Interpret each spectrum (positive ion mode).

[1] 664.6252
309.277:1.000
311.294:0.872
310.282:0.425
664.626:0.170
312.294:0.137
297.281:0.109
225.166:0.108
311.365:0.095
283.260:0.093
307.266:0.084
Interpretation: Likely formula C42H82NO4 ([M]+, ion C42H82NO4+). A better scan would help confirm this. RT = 9.8 min.
Candidates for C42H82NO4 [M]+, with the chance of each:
CCCCCCCCC=CCCCCCCCC(=O)OCC[N+](C)(C)CCOC(=O)CCCCCCCCCCCCCCCCC (in silico) 0.10
none of these 0.90

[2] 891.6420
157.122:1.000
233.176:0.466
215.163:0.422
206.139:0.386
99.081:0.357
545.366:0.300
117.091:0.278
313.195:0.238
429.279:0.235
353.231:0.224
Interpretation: Low-mass fragments fit 99.081 C6H11O+. RT = 9.6 min

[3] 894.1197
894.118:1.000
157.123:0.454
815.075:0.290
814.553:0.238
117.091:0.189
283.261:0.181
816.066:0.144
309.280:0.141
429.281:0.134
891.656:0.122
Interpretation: Low-mass fragments fit 117.091 C6H13O2+. RT = 9.7 min

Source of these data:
Organism or sample type: Homo sapiens
Acquired on: maXis
Study design: Skin swab metabolomics from transplant recipients on immunosuppressant therapy. Swabs were taken from face, hand and axilla at two visits (clinic ). The design supports comparing body sites within the same subjects.
Side: Right
Extract: methanol 100%
Time: lab visit
Material: face skin swab
Method: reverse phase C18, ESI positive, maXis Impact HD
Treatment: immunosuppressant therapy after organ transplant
Clinical group: transplant recipients, chronic illness
Study: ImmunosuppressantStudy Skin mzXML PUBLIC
